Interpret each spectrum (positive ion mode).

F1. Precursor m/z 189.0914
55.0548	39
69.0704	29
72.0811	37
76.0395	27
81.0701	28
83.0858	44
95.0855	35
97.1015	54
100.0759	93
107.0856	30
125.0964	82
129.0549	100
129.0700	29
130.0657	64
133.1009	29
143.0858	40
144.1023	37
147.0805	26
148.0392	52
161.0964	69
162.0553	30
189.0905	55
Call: Ion formula probably C12H13O2+. This ion alone may not settle the call. Eluted at 4.6 min.

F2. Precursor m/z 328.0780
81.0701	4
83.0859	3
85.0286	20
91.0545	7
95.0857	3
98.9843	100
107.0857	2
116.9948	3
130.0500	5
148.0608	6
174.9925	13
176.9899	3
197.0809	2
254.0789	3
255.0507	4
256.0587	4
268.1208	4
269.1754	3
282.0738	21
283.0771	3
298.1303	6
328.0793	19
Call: Precursor loses CH2O2 to 282.0738. Low-mass fragments fit 130.0500 C5H8NO3+, 91.0545 C7H7+, 85.0286 C4H5O2+. No confident formula. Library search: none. Eluted at 4.6 min.

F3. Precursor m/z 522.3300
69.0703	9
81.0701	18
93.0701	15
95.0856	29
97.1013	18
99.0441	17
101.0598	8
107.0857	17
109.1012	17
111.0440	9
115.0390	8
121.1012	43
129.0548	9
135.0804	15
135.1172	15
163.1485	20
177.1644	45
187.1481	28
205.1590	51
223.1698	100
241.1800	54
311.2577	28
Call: Low-mass fragments fit 163.1485 C12H19+, 135.1172 C10H15+, 121.1012 C9H13+, 115.0390 C5H7O3+, 109.1012 C8H13+, 107.0857 C8H11+, 97.1013 C7H13+, 95.0856 C7H11+, 93.0701 C7H9+, 81.0701 C6H9+, 69.0703 C5H9+. Ranked ion formulas (unconfirmed): C25H48NO10+, score 0.18. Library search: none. Eluted at 4.7 min.

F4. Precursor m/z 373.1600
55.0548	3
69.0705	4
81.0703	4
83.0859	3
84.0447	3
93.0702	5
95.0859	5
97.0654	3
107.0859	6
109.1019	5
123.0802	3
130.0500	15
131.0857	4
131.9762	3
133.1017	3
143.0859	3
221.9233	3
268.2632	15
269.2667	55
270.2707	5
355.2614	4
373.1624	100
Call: Low-mass fragments fit 143.0859 C11H11+, 133.1017 C10H13+, 131.0857 C10H11+, 130.0500 C5H8NO3+, 109.1019 C8H13+, 107.0859 C8H11+, 97.0654 C6H9O+, 95.0859 C7H11+, 93.0702 C7H9+, 84.0447 C4H6NO+, 83.0859 C6H11+, 81.0703 C6H9+, 69.0705 C5H9+, 55.0548 C4H7+. No confident formula. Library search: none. Eluted at 4.8 min.

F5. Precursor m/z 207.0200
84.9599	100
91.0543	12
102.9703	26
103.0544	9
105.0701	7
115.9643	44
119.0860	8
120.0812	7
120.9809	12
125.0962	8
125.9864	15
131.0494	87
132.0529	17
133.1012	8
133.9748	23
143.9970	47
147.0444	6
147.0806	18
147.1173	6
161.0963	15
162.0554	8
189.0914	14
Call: Probably not a sample metabolite as such: calcium adduct ion, CaC8H9NO3+. Confidence 0.60. Eluted at 5.2 min.

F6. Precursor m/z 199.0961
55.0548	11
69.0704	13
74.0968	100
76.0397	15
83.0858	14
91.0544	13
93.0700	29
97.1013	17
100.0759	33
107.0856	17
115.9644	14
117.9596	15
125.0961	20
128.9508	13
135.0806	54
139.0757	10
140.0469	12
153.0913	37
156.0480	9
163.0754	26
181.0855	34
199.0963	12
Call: Ion C10H15O4+, likely [M+H]+ of C10H14O4; structure open. Confidence 0.76. Eluted at 5.3 min.
Peaks:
55.0548: C4H7+
69.0704: C5H9+
83.0858: C6H11+
91.0544: C7H7+
93.0700: C7H9+
97.1013: C7H13+
107.0856: C8H11+ (C2H4O4 lost)
125.0961: C8H13O+ (C2H2O3 lost)
135.0806: C9H11O+ (CH2O2 + H2O lost)
139.0757: C8H11O2+ (C2H4O2 lost)
140.0469: C7H8O3+•
153.0913: C9H13O2+ (CH2O2 lost)
163.0754: C10H11O2+ (2 H2O lost)
181.0855: C10H13O3+ (H2O lost)
199.0963: C10H15O4+ precursor

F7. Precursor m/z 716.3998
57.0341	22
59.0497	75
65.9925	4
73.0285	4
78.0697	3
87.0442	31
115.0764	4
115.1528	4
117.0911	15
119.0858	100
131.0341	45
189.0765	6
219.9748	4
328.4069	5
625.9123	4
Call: Low-mass fragments fit 119.0858 C9H11+, 87.0442 C4H7O2+, 59.0497 C3H7O+, 57.0341 C3H5O+. Ranked ion formulas (unconfirmed): C39H58NO11+, score 0.32. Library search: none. Eluted at 6.0 min.

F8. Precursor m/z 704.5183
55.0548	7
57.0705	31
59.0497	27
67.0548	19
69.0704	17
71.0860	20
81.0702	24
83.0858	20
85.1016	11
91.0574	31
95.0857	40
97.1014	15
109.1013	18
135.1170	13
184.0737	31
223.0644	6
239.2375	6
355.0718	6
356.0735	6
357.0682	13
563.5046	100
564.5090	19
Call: Low-mass fragments fit 135.1170 C10H15+, 109.1013 C8H13+, 97.1014 C7H13+, 95.0857 C7H11+, 85.1016 C6H13+, 83.0858 C6H11+, 81.0702 C6H9+, 71.0860 C5H11+, 69.0704 C5H9+, 67.0548 C5H7+, 59.0497 C3H7O+, 57.0705 C4H9+, 55.0548 C4H7+. No confident formula. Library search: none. Eluted at 6.0 min.

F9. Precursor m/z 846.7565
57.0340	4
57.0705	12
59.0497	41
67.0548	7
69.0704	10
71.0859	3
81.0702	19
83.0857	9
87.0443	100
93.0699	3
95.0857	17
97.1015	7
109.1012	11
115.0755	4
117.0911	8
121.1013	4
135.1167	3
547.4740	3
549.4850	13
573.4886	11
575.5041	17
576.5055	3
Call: Ion formula probably C53H100NO6+. Eluted at 6.3 min.
Peaks:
57.0705: C4H9+
59.0497: C3H7O+
67.0548: C5H7+
69.0704: C5H9+
81.0702: C6H9+
83.0857: C6H11+
87.0443: C4H7O2+
95.0857: C7H11+
97.1015: C7H13+
109.1012: C8H13+
117.0911: C6H13O2+
121.1013: C9H13+
573.4886: C37H65O4+
575.5041: C37H67O4+

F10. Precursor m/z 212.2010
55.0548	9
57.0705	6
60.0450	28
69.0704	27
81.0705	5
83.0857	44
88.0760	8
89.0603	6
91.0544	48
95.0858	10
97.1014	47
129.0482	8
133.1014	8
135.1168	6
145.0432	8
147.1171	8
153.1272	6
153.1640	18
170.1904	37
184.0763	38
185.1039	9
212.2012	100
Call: Precursor loses C2H2O to 170.1904, C3H9N to 153.1272. Ranked ion formulas (unconfirmed): C13H26NO+, score 0.73. Top candidate: [M+H]+ of C13H25NO. If C13H26NO+: assigned ions: 170.1904 C11H24N+, 153.1640 C11H21+, 153.1272 C10H17O+, 135.1168 C10H15+, 97.1014 C7H13+, 95.0858 C7H11+, 91.0544 C7H7+, 88.0760 C4H10NO+, 83.0857 C6H11+, 81.0705 C6H9+, 69.0704 C5H9+, 60.0450 C2H6NO+, 57.0705 C4H9+, 55.0548 C4H7+. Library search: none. Eluted at 6.4 min.

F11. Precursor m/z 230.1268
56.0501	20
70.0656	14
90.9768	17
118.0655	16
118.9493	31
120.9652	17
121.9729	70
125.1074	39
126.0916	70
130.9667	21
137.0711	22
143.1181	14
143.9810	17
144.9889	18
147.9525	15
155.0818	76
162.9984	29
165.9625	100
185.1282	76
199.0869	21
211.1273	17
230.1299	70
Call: Low-mass fragments fit 125.1074 C7H13N2+, 118.0655 C8H8N+, 70.0656 C4H8N+, 56.0501 C3H6N+. No confident formula. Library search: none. Eluted at 7.7 min.

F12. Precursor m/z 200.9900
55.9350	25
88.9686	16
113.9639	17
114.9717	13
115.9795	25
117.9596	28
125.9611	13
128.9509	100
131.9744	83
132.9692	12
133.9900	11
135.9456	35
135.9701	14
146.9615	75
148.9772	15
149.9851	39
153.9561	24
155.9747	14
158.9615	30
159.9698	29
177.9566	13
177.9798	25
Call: Reads as inorganic or metal-containing ion. Confidence 0.80. Eluted at 7.8 min.

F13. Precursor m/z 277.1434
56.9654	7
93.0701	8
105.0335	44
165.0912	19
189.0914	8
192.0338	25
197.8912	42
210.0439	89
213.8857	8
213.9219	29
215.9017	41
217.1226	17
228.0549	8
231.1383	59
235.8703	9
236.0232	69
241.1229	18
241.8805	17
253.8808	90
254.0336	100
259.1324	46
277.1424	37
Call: Probably not a sample metabolite as such: calcium adduct ion, CaC10H25N2O4+. Confidence 0.55. Eluted at 8.4 min.

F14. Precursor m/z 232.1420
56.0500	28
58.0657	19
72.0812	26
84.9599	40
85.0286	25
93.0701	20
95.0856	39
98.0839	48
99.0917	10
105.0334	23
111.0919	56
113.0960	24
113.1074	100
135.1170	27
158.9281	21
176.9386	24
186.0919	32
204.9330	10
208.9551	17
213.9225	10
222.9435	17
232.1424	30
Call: [M+H]+ of C13H17N3O; a weak lead is Aminopyrine, Cc1c(N(C)C)c(=O)n(-c2ccccc2)n1C or something close to it. Confidence 0.67. Eluted at 8.4 min.
Peaks:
56.0500: C3H6N+
58.0657: C3H8N+
72.0812: C4H10N+
93.0701: C7H9+
95.0856: C7H11+
99.0917: C5H11N2+
105.0334: C7H5O+
111.0919: C6H11N2+
113.0960: C7H13O+
113.1074: C6H13N2+
135.1170: C10H15+ (C3H3N3O lost)
186.0919: C12H12NO+ (CH6N2 lost)
232.1424: C13H18N3O+ precursor
Candidates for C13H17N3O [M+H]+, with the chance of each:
0.48 Aminopyrine, Cc1c(N(C)C)c(=O)n(-c2ccccc2)n1C
0.52 not listed

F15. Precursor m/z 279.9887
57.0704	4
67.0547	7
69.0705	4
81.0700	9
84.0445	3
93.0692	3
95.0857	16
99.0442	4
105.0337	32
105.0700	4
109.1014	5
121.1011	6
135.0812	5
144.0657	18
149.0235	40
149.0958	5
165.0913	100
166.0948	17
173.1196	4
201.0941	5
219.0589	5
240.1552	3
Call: Low-mass fragments fit 67.0547 C5H7+. No confident formula. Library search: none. Eluted at 8.5 min.

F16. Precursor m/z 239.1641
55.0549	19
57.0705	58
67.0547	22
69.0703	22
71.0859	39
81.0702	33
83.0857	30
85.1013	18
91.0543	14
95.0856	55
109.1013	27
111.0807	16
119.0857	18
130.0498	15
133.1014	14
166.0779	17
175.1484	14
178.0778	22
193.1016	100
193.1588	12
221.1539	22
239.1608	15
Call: Ion formula C14H23O3+; adduct and structure open. Confidence 0.99. Eluted at 9.0 min.
Peaks:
55.0549: C4H7+
57.0705: C4H9+
67.0547: C5H7+
69.0703: C5H9+
71.0859: C5H11+
81.0702: C6H9+
83.0857: C6H11+
85.1013: C6H13+
91.0543: C7H7+
95.0856: C7H11+
109.1013: C8H13+
111.0807: C7H11O+
119.0857: C9H11+
133.1014: C10H13+
175.1484: C13H19+ (CH2O2 + H2O lost)
193.1588: C13H21O+ (CH2O2 lost)
221.1539: C14H21O2+ (H2O lost)

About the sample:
Organism or sample type: Homo sapiens
MS platform: Q Exactive
Preparation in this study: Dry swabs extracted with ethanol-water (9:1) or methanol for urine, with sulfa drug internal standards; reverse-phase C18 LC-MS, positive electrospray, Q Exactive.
Run details: extract: methanol; method: C18 positive ESI, Q Exactive; material: urine; clinical group: healthy
Study: Amerindians UrbanizationGradient
